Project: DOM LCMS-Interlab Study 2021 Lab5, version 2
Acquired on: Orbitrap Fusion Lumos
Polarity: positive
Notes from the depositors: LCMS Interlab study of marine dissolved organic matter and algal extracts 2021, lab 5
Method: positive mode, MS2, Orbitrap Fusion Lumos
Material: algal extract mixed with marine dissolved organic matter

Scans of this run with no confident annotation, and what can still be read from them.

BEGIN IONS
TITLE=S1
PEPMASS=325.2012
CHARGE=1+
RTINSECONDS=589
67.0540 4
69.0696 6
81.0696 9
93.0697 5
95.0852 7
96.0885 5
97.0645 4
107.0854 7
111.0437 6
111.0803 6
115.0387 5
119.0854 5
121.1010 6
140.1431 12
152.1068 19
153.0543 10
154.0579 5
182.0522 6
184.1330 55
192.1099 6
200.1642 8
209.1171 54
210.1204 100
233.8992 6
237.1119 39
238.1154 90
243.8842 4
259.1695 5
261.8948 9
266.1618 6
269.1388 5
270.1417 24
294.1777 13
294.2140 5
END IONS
Tentative composition C18H29O5+. This scan alone may not settle the call. Some main peaks are unassigned, so the spectrum may be mixed.

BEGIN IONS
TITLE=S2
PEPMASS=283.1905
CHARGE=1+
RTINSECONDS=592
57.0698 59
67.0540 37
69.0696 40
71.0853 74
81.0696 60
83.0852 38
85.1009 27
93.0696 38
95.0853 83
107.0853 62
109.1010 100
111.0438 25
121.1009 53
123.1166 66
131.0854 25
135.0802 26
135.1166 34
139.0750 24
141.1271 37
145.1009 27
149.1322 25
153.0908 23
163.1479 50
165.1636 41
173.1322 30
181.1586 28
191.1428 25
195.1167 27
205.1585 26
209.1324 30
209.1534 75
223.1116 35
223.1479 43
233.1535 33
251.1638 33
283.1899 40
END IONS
Likely formula C16H26O4 ([M+H]+, ion C16H27O4+).
Peak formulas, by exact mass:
- 283.1899 C16H27O4+ (precursor)
- 251.1638 C15H23O3+ (loss of CH4O)
- 233.1535 C15H21O2+ (loss of CH6O2)
- 209.1534 C13H21O2+ (loss of C3H6O2)
- 205.1585 C14H21O+ (loss of C2H6O3)
- 195.1167 C15H15+ (loss of CH12O4)
- 191.1428 C13H19O+ (loss of C3H8O3)
- 181.1586 C12H21O+
- 173.1322 C13H17+
- 165.1636 C12H21+
- 163.1479 C12H19+
- 153.0908 C9H13O2+
- 149.1322 C11H17+
- 145.1009 C11H13+
- 141.1271 C9H17O+
- 139.0750 C8H11O2+
- 135.1166 C10H15+
- 135.0802 C9H11O+
- 131.0854 C10H11+
- 123.1166 C9H15+
- 121.1009 C9H13+
- 111.0438 C6H7O2+
- 109.1010 C8H13+
- 107.0853 C8H11+
- 95.0853 C7H11+
- 93.0696 C7H9+
- 85.1009 C6H13+
- 83.0852 C6H11+
- 81.0696 C6H9+
- 71.0853 C5H11+
- 69.0696 C5H9+
- 67.0540 C5H7+
- 57.0698 C4H9+

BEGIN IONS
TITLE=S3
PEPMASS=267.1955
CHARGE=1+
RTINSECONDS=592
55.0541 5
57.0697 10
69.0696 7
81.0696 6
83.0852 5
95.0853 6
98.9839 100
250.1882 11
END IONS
Tentative composition C16H27O3+. Some main peaks are unassigned, so the spectrum may be mixed.

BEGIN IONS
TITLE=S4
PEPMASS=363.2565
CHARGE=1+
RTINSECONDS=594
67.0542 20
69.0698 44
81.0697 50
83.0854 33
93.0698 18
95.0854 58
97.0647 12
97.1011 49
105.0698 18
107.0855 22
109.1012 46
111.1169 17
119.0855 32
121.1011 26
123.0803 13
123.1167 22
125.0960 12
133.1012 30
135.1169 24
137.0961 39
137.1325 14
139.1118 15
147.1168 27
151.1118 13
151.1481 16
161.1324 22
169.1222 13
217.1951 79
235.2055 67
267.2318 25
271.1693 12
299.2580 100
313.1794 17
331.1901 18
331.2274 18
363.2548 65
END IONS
Ranked ion formulas (unconfirmed): C19H39O4S+ (score 0.50, explains 100%). If right, neutral C19H38O4S, [M+H]+. If C19H39O4S+: main product ions: 299.2580 C18H35O3+, 267.2318 C17H31O2+, 235.2055 C16H27O+, 217.1951 C16H25+, 169.1222 C10H17O2+, 161.1324 C12H17+, 151.1481 C11H19+, 151.1118 C10H15O+, 147.1168 C11H15+, 139.1118 C9H15O+, 137.1325 C10H17+, 137.0961 C9H13O+, 135.1169 C10H15+, 133.1012 C10H13+, 125.0960 C8H13O+, 123.1167 C9H15+, 123.0803 C8H11O+, 121.1011 C9H13+, 119.0855 C9H11+, 111.1169 C8H15+, 109.1012 C8H13+, 107.0855 C8H11+, 105.0698 C8H9+, 97.1011 C7H13+, 97.0647 C6H9O+, 95.0854 C7H11+, 93.0698 C7H9+, 83.0854 C6H11+, 81.0697 C6H9+, 69.0698 C5H9+, 67.0542 C5H7+.

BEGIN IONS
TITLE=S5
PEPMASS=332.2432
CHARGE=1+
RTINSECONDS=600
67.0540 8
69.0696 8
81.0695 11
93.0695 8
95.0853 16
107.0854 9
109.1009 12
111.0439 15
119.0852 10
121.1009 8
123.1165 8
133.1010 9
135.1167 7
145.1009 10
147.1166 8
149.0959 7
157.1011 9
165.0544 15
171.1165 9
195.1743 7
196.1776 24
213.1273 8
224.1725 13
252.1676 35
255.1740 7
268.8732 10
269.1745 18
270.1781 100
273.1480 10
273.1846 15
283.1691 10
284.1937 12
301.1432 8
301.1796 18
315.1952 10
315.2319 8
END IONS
Composition C17H34NO5+; not identified further. This scan alone may not settle the call. Some main peaks are unassigned, so the spectrum may be mixed.

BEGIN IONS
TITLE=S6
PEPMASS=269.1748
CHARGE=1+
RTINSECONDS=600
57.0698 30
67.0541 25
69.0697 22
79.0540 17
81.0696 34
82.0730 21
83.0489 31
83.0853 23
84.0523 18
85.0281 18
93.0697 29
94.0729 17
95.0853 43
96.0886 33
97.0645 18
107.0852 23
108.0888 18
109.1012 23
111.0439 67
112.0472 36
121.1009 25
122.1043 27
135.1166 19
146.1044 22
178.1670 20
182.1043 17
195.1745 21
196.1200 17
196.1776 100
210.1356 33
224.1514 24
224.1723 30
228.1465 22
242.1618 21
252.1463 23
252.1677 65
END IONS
Composition C15H25O4+; not identified further. This scan alone may not settle the call. Some main peaks are unassigned, so the spectrum may be mixed.

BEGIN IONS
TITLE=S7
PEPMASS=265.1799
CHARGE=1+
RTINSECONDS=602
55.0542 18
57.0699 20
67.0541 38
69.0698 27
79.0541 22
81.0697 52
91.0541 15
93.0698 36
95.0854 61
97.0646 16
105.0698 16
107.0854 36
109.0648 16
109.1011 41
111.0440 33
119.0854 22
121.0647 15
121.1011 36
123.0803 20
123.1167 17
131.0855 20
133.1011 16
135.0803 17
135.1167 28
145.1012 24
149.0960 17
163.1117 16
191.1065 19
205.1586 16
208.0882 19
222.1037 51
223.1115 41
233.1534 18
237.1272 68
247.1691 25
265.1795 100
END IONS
Composition C16H25O3+; not identified further.
Peak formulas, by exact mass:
- 265.1795 C16H25O3+ (precursor)
- 247.1691 C16H23O2+ (loss of H2O)
- 233.1534 C15H21O2+ (loss of CH4O)
- 205.1586 C14H21O+ (loss of C2H4O2)
- 191.1065 C12H15O2+ (loss of C4H10O)
- 163.1117 C11H15O+
- 149.0960 C10H13O+
- 145.1012 C11H13+
- 135.1167 C10H15+
- 135.0803 C9H11O+
- 133.1011 C10H13+
- 131.0855 C10H11+
- 123.1167 C9H15+
- 123.0803 C8H11O+
- 121.1011 C9H13+
- 121.0647 C8H9O+
- 119.0854 C9H11+
- 111.0440 C6H7O2+
- 109.1011 C8H13+
- 109.0648 C7H9O+
- 107.0854 C8H11+
- 105.0698 C8H9+
- 97.0646 C6H9O+
- 95.0854 C7H11+
- 93.0698 C7H9+
- 91.0541 C7H7+
- 81.0697 C6H9+
- 79.0541 C6H7+
- 69.0698 C5H9+
- 67.0541 C5H7+
- 57.0699 C4H9+
- 55.0542 C4H7+

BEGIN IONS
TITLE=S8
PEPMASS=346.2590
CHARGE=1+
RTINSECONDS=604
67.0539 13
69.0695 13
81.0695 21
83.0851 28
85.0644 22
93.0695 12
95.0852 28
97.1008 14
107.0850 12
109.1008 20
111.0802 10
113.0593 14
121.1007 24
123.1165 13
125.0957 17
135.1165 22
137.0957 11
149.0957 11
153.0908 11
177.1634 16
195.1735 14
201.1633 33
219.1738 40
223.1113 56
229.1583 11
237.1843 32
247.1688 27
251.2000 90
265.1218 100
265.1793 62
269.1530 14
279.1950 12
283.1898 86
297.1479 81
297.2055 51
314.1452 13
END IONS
Likely formula C18H32O5 ([M+NH4]+, ion C18H36NO5+).
Peak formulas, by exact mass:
- 297.2055 C17H29O4+ (loss of CH7NO)
- 283.1898 C16H27O4+ (loss of C2H9NO)
- 279.1950 C17H27O3+ (loss of CH9NO2)
- 265.1793 C16H25O3+ (loss of C2H11NO2)
- 251.2000 C16H27O2+ (loss of C2H9NO3)
- 247.1688 C16H23O2+ (loss of C2H13NO3)
- 237.1843 C15H25O2+
- 229.1583 C16H21O+
- 219.1738 C15H23O+
- 201.1633 C15H21+
- 195.1735 C13H23O+
- 177.1634 C13H21+
- 153.0908 C9H13O2+
- 149.0957 C10H13O+
- 137.0957 C9H13O+
- 135.1165 C10H15+
- 125.0957 C8H13O+
- 123.1165 C9H15+
- 121.1007 C9H13+
- 113.0593 C6H9O2+
- 111.0802 C7H11O+
- 109.1008 C8H13+
- 107.0850 C8H11+
- 97.1008 C7H13+
- 95.0852 C7H11+
- 93.0695 C7H9+
- 85.0644 C5H9O+
- 83.0851 C6H11+
- 81.0695 C6H9+
- 69.0695 C5H9+
- 67.0539 C5H7+

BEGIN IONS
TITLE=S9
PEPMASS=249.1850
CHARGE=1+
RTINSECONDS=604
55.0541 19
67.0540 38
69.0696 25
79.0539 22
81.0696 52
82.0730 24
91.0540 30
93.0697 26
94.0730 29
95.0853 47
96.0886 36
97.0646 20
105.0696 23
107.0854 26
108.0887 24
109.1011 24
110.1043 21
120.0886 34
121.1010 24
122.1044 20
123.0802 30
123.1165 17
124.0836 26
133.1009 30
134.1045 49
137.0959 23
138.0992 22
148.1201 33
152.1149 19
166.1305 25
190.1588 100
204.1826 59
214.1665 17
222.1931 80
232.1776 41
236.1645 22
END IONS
Composition C16H25O2+; not identified further. Some main peaks are unassigned, so the spectrum may be mixed.

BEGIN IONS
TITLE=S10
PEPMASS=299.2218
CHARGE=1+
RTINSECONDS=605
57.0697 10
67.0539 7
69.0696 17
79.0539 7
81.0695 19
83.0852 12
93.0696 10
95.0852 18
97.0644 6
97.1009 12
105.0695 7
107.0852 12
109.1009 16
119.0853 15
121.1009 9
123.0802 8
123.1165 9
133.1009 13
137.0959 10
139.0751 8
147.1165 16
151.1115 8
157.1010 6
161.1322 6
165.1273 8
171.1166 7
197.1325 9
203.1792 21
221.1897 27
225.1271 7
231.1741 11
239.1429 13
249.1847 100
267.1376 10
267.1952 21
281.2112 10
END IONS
A weak lead: FA 16:2;O2 methyl ester, C17H30O4, [M+H]+.
Peak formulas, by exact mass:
- 281.2112 C17H29O3+ (loss of H2O)
- 267.1952 C16H27O3+ (loss of CH4O)
- 249.1847 C16H25O2+ (loss of CH6O2)
- 231.1741 C16H23O+ (loss of CH8O3)
- 221.1897 C15H25O+ (loss of C2H6O3)
- 203.1792 C15H23+ (loss of C2H8O4)
- 197.1325 C15H17+
- 165.1273 C11H17O+
- 161.1322 C12H17+
- 157.1010 C12H13+
- 151.1115 C10H15O+
- 147.1165 C11H15+
- 139.0751 C8H11O2+
- 137.0959 C9H13O+
- 133.1009 C10H13+
- 123.1165 C9H15+
- 123.0802 C8H11O+
- 121.1009 C9H13+
- 119.0853 C9H11+
- 109.1009 C8H13+
- 107.0852 C8H11+
- 105.0695 C8H9+
- 97.1009 C7H13+
- 97.0644 C6H9O+
- 95.0852 C7H11+
- 93.0696 C7H9+
- 83.0852 C6H11+
- 81.0695 C6H9+
- 79.0539 C6H7+
- 69.0696 C5H9+
- 67.0539 C5H7+
- 57.0697 C4H9+

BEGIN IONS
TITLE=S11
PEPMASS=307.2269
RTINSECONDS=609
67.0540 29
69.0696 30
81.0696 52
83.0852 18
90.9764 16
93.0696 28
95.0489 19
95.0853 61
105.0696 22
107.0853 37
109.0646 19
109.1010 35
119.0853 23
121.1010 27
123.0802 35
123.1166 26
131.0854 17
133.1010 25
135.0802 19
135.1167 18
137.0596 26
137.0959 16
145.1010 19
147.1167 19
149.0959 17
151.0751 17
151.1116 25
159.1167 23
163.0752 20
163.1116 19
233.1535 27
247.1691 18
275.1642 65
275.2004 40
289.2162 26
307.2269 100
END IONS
Composition C19H31O3+; not identified further.
Peak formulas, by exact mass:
- 307.2269 C19H31O3+ (precursor)
- 289.2162 C19H29O2+ (loss of H2O)
- 275.2004 C18H27O2+ (loss of CH4O)
- 247.1691 C16H23O2+ (loss of C3H8O)
- 233.1535 C15H21O2+ (loss of C4H10O)
- 163.1116 C11H15O+
- 163.0752 C10H11O2+
- 159.1167 C12H15+
- 151.1116 C10H15O+
- 151.0751 C9H11O2+
- 149.0959 C10H13O+
- 147.1167 C11H15+
- 145.1010 C11H13+
- 137.0959 C9H13O+
- 137.0596 C8H9O2+
- 135.1167 C10H15+
- 135.0802 C9H11O+
- 133.1010 C10H13+
- 131.0854 C10H11+
- 123.1166 C9H15+
- 123.0802 C8H11O+
- 121.1010 C9H13+
- 119.0853 C9H11+
- 109.1010 C8H13+
- 109.0646 C7H9O+
- 107.0853 C8H11+
- 105.0696 C8H9+
- 95.0853 C7H11+
- 95.0489 C6H7O+
- 93.0696 C7H9+
- 83.0852 C6H11+
- 81.0696 C6H9+
- 69.0696 C5H9+
- 67.0540 C5H7+

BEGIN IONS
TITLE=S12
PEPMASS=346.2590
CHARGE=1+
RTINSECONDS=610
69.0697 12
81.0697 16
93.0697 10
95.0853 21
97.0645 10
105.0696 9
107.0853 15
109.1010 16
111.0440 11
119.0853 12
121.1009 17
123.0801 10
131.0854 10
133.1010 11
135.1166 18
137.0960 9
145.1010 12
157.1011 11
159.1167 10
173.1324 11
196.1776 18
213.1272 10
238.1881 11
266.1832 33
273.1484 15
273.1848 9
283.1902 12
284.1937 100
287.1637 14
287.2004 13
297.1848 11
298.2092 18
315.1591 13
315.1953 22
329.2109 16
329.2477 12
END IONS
Composition C18H36NO5+; not identified further. This scan alone may not settle the call. Some main peaks are unassigned, so the spectrum may be mixed.

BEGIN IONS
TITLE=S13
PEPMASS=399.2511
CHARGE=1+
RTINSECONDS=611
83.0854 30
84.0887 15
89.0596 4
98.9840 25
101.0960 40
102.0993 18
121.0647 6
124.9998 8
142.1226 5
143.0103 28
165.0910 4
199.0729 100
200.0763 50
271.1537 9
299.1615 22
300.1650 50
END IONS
[M+H]+ of C18H39O7P, probably Tri(butoxyethyl)phosphate, CCCCOCCOP(=O)(OCCOCCCC)OCCOCCCC. Class: Organic phosphoric acids and derivatives.
Ranked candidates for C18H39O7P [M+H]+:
- Tri(butoxyethyl)phosphate, CCCCOCCOP(=O)(OCCOCCCC)OCCOCCCC, p=0.86
- tris[2-(2-methylpropoxy)ethyl] phosphate, CC(C)COCCOP(=O)(OCCOCC(C)C)OCCOCC(C)C, p=0.03
- something else, p=0.11
Peak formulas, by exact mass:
- 299.1615 C12H28O6P+ (*OP(=O)(OCCOCCCC)OCCOCCCC)
- 199.0729 C6H16O5P+
- 165.0910 C10H13O2+
- 143.0103 C2H8O5P+
- 124.9998 C2H6O4P+
- 121.0647 C8H9O+
- 101.0960 C6H13O+ (*CCOCCCC)
- 98.9840 H4O4P+
- 89.0596 C4H9O2+
- 83.0854 C6H11+

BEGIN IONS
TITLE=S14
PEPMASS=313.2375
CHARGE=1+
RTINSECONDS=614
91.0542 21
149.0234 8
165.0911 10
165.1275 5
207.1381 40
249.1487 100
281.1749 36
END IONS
Composition C18H33O4+; not identified further. This scan alone may not settle the call. Some main peaks are unassigned, so the spectrum may be mixed.

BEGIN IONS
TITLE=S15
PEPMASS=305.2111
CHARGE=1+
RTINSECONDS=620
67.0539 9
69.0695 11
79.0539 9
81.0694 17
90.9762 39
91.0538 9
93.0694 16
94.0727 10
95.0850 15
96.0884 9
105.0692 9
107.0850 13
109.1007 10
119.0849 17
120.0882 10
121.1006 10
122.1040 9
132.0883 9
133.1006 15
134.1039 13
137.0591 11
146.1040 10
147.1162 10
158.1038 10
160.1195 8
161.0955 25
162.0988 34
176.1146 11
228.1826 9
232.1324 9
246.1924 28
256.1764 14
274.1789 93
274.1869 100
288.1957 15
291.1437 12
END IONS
Composition C19H29O3+; not identified further. This scan alone may not settle the call. Some main peaks are unassigned, so the spectrum may be mixed.

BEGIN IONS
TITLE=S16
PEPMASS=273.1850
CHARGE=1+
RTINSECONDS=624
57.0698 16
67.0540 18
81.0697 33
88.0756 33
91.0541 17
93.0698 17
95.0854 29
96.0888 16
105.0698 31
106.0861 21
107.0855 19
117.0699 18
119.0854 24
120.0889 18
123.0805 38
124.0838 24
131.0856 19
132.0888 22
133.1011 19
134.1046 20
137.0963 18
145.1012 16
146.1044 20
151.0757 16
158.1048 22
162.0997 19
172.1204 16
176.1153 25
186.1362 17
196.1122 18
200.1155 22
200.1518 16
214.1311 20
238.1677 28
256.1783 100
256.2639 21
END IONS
Tentative composition C18H25O2+. Some main peaks are unassigned, so the spectrum may be mixed.
